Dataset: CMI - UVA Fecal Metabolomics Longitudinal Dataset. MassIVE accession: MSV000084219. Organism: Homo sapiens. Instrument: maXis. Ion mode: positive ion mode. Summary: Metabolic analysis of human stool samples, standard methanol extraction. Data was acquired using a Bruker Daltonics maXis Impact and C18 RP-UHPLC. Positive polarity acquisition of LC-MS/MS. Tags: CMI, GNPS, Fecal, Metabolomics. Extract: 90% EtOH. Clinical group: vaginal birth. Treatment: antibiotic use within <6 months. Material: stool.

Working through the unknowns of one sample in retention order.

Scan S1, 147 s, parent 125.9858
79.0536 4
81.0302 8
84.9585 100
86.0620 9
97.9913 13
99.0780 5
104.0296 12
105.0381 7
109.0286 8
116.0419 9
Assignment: Reads as inorganic or metal-containing ion. A better scan would help confirm this.

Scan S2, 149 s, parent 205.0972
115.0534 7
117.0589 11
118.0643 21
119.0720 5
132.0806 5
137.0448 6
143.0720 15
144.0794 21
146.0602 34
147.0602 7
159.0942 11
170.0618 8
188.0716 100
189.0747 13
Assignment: Composition C11H13N2O2+; not identified further. A better scan would help confirm this.

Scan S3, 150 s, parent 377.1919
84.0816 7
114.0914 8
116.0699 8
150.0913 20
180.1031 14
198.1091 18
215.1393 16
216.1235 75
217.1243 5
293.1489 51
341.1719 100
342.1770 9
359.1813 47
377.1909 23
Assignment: C16H29N2O8+; most likely C16H28N2O8 as [M+H]+. No structure assigned.
Peaks:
- 84.0816 C5H10N+
- 114.0914 C6H12NO+
- 116.0699 C5H10NO2+
- 150.0913 C9H12NO+
- 215.1393 C10H19N2O3+
- 216.1235 C10H18NO4+
- 293.1489 C15H21N2O4+
- 359.1813 C16H27N2O7+
- 377.1909 C16H29N2O8+ (precursor)
Possible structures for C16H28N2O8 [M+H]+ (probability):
- 0.14 CC(C)C(NCC(=O)C(O)C(O)C(O)CO)C(=O)N1CCCC1C(=O)O (in silico)
- 0.86 none of these

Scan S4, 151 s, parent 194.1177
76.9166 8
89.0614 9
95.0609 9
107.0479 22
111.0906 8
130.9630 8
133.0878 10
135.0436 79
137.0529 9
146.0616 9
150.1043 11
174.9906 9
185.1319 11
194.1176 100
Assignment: C11H16NO2+; most likely C11H15NO2 as [M+H]+. No structure assigned.
Peaks:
- 135.0436 C8H7O2+
- 150.1043 C10H14O+•
- 194.1176 C11H16NO2+ (precursor)

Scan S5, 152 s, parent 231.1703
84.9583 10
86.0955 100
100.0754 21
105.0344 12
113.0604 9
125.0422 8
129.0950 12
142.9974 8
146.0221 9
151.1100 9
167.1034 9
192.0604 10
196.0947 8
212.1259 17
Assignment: C11H23N2O3+; most likely C11H22N2O3 as [M+H]+. No structure assigned. Class: Carboxylic acids and derivatives. A better scan would help confirm this.
Peaks:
- 86.0955 C5H12N+
- 100.0754 C5H10NO+
- 105.0344 C7H5O+
- 113.0604 C6H9O2+

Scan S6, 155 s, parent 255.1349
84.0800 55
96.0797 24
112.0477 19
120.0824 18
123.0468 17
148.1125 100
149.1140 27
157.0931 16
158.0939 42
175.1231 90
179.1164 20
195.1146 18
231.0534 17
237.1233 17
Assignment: Composition C12H19N2O4+; not identified further. A better scan would help confirm this.

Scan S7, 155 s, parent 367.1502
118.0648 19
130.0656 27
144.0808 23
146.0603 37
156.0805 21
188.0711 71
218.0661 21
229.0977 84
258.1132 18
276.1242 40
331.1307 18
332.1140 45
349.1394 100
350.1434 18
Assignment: [M+H]+ of C17H22N2O7; probably 1-beta-D-Glucopyranosyl-L-tryptophan, NC(Cc1cn(C2OC(CO)C(O)C(O)C2O)c2ccccc12)C(=O)O or a near isomer.
Peaks:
- 118.0648 C8H8N+
- 130.0656 C9H8N+
- 144.0808 C10H10N+
- 146.0603 C9H8NO+
- 156.0805 C11H10N+
- 188.0711 C11H10NO2+
- 218.0661 C8H12NO6+
- 229.0977 C13H13N2O2+
- 258.1132 C15H16NO3+
- 349.1394 C17H21N2O6+
Possible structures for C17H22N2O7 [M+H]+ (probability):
- 0.30 Tryptophan 2-C-mannoside, NC(Cc1c(C2OC(CO)C(O)C(O)C2O)[nH]c2ccccc12)C(=O)O
- 0.22 1-beta-D-Glucopyranosyl-L-tryptophan, NC(Cc1cn(C2OC(CO)C(O)C(O)C2O)c2ccccc12)C(=O)O
- 0.03 O=C(O)C1Cc2c([nH]c3ccccc23)C(C(O)C(O)C(O)C(O)CO)N1
- 0.45 none of these

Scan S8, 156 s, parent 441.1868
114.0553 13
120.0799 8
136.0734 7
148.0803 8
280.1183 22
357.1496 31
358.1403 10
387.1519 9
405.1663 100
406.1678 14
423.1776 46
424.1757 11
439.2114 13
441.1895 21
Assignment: C20H29N2O9+; most likely C20H28N2O9 as [M+H]+. No structure assigned. A better scan would help confirm this.
Peaks:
- 114.0553 C5H8NO2+
- 120.0799 C8H10N+
- 280.1183 C14H18NO5+
- 405.1663 C20H25N2O7+
- 441.1895 C20H29N2O9+ (precursor)
Possible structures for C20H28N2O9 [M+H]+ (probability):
- 0.06 O=C(CNC(Cc1ccc(O)cc1)C(=O)N1CCCC1C(=O)O)C(O)C(O)C(O)CO (in silico)
- 0.05 O=C(O)C1CCCN1C(=O)C(Cc1ccc(O)cc1)NCC1(O)OC(CO)C(O)C1O (in silico)
- 0.89 none of these

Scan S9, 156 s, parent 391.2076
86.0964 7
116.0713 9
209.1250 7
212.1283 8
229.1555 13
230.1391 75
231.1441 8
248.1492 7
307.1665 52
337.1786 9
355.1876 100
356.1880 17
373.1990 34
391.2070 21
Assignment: C17H31N2O8+; most likely C17H30N2O8 as [M+H]+. No structure assigned.

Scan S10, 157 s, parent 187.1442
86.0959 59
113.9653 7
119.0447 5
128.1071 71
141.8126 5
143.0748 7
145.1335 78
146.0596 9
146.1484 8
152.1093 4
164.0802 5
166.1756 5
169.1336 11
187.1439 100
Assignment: [M+H]+ of C9H18N2O2; a weak lead is N-(5-acetamidopentyl)acetamide, CC(=O)NCCCCCNC(C)=O or something close to it. A better scan would help confirm this.
Peaks:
- 86.0959 C5H12N+
- 128.1071 C7H14NO+
- 145.1335 C7H17N2O+
- 169.1336 C9H17N2O+
- 187.1439 C9H19N2O2+ (precursor)
Possible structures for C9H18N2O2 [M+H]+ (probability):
- 0.46 N-(5-acetamidopentyl)acetamide, CC(=O)NCCCCCNC(C)=O
- 0.54 none of these

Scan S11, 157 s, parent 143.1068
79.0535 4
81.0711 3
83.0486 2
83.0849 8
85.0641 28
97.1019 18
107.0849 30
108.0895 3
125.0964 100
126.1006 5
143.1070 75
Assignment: C8H15O2+; most likely C8H14O2 as [M+H]+. No structure assigned.
Peaks:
- 83.0849 C6H11+
- 85.0641 C5H9O+
- 97.1019 C7H13+
- 107.0849 C8H11+
- 125.0964 C8H13O+
- 143.1070 C8H15O2+ (precursor)

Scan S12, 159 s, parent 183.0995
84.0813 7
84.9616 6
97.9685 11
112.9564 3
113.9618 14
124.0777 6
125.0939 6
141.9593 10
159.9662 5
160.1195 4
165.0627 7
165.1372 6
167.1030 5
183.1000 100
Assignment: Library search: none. No formula scored well.

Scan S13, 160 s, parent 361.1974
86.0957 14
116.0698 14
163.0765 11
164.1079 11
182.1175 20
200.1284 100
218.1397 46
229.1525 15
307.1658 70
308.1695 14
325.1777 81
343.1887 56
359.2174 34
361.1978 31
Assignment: Composition C16H29N2O7+; not identified further. A better scan would help confirm this.

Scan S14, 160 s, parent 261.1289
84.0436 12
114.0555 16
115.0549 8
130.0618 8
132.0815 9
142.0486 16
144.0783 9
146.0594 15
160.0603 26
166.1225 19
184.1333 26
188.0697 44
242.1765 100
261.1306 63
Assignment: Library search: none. No formula scored well.

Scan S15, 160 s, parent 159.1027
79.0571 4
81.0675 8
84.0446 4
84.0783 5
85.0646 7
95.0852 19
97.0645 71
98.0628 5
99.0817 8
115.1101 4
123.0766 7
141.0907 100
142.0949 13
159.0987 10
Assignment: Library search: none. No formula scored well. Low-mass fragments fit 141.0907 C8H13O2+, 97.0645 C6H9O+, 95.0852 C7H11+, 85.0646 C5H9O+.

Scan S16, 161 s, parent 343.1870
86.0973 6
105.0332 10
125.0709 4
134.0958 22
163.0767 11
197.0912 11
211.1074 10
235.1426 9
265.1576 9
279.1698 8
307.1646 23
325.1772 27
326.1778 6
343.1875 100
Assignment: Best ion formula, uncertain: C16H27N2O6+.
Peaks:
- 86.0973 C5H12N+
- 105.0332 C7H5O+
- 125.0709 C6H9N2O+
- 134.0958 C9H12N+
- 197.0912 C9H13N2O3+
- 211.1074 C10H15N2O3+
- 279.1698 C15H23N2O3+
- 307.1646 C16H23N2O4+
- 343.1875 C16H27N2O6+ (precursor)

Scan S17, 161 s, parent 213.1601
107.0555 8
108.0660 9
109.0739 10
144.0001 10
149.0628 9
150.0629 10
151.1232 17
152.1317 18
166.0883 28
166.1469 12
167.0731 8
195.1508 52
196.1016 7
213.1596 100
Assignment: Best ion formula, uncertain: C11H21N2O2+.

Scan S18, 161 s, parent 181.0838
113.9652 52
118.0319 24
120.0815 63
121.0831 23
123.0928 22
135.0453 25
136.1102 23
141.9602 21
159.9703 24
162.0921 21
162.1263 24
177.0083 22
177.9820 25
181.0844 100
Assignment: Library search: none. No formula scored well.

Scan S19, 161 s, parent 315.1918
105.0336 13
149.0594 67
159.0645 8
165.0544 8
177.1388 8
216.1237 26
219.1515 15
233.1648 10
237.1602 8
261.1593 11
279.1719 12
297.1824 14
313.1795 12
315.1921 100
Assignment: C15H27N2O5+; most likely C15H26N2O5 as [M+H]+. No structure assigned. A better scan would help confirm this.
Peaks:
- 105.0336 C7H5O+
- 149.0594 C9H9O2+
- 159.0645 C7H11O4+
- 165.0544 C9H9O3+
- 177.1388 C11H17N2+
- 216.1237 C10H18NO4+
- 233.1648 C14H21N2O+
- 237.1602 C13H21N2O2+
- 261.1593 C15H21N2O2+
- 315.1921 C15H27N2O5+ (precursor)

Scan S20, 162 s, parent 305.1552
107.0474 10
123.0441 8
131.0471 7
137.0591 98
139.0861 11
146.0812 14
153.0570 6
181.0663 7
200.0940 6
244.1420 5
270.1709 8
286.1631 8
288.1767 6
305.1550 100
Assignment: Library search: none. No formula scored well. Low-mass fragments fit 123.0441 C7H7O2+.

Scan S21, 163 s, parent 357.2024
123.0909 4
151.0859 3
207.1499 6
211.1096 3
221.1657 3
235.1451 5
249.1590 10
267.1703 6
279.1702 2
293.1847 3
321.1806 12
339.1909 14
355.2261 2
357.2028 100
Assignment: Best ion formula, uncertain: C17H29N2O6+. A better scan would help confirm this.
Peaks:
- 123.0909 C7H11N2+
- 151.0859 C8H11N2O+
- 207.1499 C12H19N2O+
- 221.1657 C13H21N2O+
- 249.1590 C14H21N2O2+
- 267.1703 C14H23N2O3+
- 279.1702 C15H23N2O3+
- 321.1806 C17H25N2O4+
- 339.1909 C17H27N2O5+
- 357.2028 C17H29N2O6+ (precursor)

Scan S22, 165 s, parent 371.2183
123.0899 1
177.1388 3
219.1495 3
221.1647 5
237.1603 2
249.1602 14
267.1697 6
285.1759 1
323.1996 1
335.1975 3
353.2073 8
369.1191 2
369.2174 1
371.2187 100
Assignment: C18H31N2O6+; most likely C18H30N2O6 as [M+H]+. No structure assigned.
Peaks:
- 177.1388 C11H17N2+
- 219.1495 C13H19N2O+
- 221.1647 C13H21N2O+
- 237.1603 C13H21N2O2+
- 249.1602 C14H21N2O2+
- 267.1697 C14H23N2O3+
- 335.1975 C18H27N2O4+
- 353.2073 C18H29N2O5+
- 371.2187 C18H31N2O6+ (precursor)

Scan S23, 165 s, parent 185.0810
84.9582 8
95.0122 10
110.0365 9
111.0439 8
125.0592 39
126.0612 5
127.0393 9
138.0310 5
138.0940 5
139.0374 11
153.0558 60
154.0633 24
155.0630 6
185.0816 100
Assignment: C9H13O4+; most likely C9H12O4 as [M+H]+. No structure assigned. A better scan would help confirm this.
Peaks:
- 95.0122 C5H3O2+
- 110.0365 C6H6O2+•
- 111.0439 C6H7O2+
- 125.0592 C7H9O2+
- 127.0393 C6H7O3+
- 154.0633 C8H10O3+•
Possible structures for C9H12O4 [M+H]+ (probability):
- 0.32 3,4,5-Trimethoxyphenol, COc1cc(O)cc(OC)c1OC
- 0.07 2,4,5-trimethoxyphenol, COc1cc(OC)c(OC)cc1O
- 0.06 2,3,5-trimethoxyphenol, COc1cc(O)c(OC)c(OC)c1
- 0.55 none of these

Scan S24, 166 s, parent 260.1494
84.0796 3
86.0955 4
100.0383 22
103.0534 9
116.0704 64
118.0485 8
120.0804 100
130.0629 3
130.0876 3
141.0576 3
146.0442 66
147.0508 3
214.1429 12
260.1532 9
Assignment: C12H22NO5+; most likely C12H21NO5 as [M+H]+. No structure assigned.
Peaks:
- 100.0383 C4H6NO2+
- 103.0534 C8H7+
- 116.0704 C5H10NO2+
- 120.0804 C8H10N+
- 146.0442 C5H8NO4+
- 214.1429 C11H20NO3+

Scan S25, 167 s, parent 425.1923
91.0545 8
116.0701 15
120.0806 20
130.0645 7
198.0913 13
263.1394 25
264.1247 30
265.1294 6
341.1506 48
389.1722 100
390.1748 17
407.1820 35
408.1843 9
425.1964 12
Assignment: C20H29N2O8+; most likely C20H28N2O8 as [M+H]+. No structure assigned. Class: Carboxylic acids and derivatives.
Peaks:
- 91.0545 C7H7+
- 116.0701 C5H10NO2+
- 120.0806 C8H10N+
- 130.0645 C9H8N+
- 198.0913 C13H12NO+
- 263.1394 C14H19N2O3+
- 264.1247 C17H16N2O+•
- 341.1506 C19H21N2O4+
- 407.1820 C20H27N2O7+
- 425.1964 C20H29N2O8+ (precursor)
Possible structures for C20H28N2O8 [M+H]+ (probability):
- 0.19 O=C(CNC(Cc1ccccc1)C(=O)N1CCCC1C(=O)O)C(O)C(O)C(O)CO (in silico)
- 0.04 O=C(O)C1CCCN1C(=O)C(Cc1ccccc1)NCC1(O)OC(CO)C(O)C1O (in silico)
- 0.77 none of these

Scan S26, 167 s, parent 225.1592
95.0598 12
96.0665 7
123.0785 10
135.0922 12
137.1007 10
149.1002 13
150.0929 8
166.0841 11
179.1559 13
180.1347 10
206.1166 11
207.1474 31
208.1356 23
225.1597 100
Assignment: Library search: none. No formula scored well. Neutral losses: H2O to 207.1474. Low-mass fragments fit 95.0598 C5H7N2+.

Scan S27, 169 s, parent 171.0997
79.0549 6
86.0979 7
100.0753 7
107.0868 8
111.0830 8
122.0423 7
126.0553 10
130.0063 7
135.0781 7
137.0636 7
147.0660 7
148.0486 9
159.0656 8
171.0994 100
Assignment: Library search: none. No formula scored well. Neutral losses: 2 H2O to 135.0781. Low-mass fragments fit 126.0553 C6H8NO2+, 100.0753 C5H10NO+.

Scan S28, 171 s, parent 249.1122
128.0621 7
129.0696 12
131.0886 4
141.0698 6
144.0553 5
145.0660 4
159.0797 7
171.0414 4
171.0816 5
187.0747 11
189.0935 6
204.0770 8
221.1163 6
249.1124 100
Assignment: Composition C14H17O4+; not identified further. A better scan would help confirm this.

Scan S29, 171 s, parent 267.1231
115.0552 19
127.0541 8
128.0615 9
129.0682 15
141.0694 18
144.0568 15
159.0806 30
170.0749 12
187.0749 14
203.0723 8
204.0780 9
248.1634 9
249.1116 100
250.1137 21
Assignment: C14H19O5+; most likely C14H18O5 as [M+H]+. No structure assigned. A better scan would help confirm this.
Peaks:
- 127.0541 C10H7+
- 141.0694 C11H9+
- 144.0568 C10H8O+•
- 159.0806 C11H11O+
- 187.0749 C12H11O2+
- 249.1116 C14H17O4+
